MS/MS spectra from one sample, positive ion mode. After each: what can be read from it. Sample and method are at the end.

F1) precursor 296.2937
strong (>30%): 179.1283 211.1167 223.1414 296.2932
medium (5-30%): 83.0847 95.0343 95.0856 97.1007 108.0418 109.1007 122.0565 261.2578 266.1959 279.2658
Ion formula C19H38NO+; adduct and structure open. Much of the strong signal is not assigned to this ion. RT 15.8 min.

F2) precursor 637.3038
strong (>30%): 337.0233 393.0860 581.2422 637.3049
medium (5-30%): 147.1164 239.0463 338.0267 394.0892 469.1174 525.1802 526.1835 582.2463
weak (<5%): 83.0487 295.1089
Ion formula probably C33H51O8P2+. RT 15.7 min.
Fragment ions: 637.3049 C33H51O8P2+ (precursor); 581.2422 C29H43O8P2+ loss of C4H8; 525.1802 C25H35O8P2+ loss of C8H16; 469.1174 C21H27O8P2+ loss of C12H24; 393.0860 C15H23O8P2+; 295.1089 C15H20O4P+; 239.0463 C11H12O4P+; 147.1164 C11H15+; 83.0487 C5H7O+
Chance of each structure for C33H50O8P2 [M+H]+: CC(C)(C)c1ccc(OP2(=O)OCC3(CO2)COP(=O)(Oc2ccc(C(C)(C)C)cc2C(C)(C)C)OC3)c(C(C)(C)C)c1: 0.47; not listed: 0.53

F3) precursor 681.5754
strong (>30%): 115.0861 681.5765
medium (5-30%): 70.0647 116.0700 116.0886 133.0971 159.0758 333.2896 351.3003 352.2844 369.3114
Tentatively CCCCCCCCCCCCCC(CC(=O)NC(CCCN)C(=O)O)OC(=O)CC(O)CCCCCCCC1CC1CCCCCC or a related isomer (C40H76N2O6, [M+H]+). Likely class: Carboxylic acids and derivatives. RT 15.6 min.
Fragment ions: 681.5765 C40H77N2O6+ (precursor); 369.3114 C21H41N2O3+; 352.2844 C21H38NO3+; 351.3003 C21H39N2O2+; 333.2896 C21H37N2O+; 159.0758 C6H11N2O3+; 133.0971 C5H13N2O2+; 116.0700 C5H10NO2+; 115.0861 C5H11N2O+; 70.0647 C4H8N+
Chance of each structure for C40H76N2O6 [M+H]+: CCCCCCCCCCCCCC(CC(=O)NC(CCCN)C(=O)O)OC(=O)C(O)CCCCCCCCC1CC1CCCCCC: 0.30; CCCCCCCCCCCCCC(CC(=O)NC(CCCN)C(=O)O)OC(=O)CC(O)CCCCCCCC1CC1CCCCCC: 0.30; not listed: 0.40

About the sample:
Source: Burkholderia
MS platform: impact
Strain: Burkholderia cenocepacia K56-2
Extract: ethyl acetate
Medium: LB
Time: 48 h
Data set: Burkholderia trimethoprim LB
Tags: Burkholderia, Trimethoprim
Accession: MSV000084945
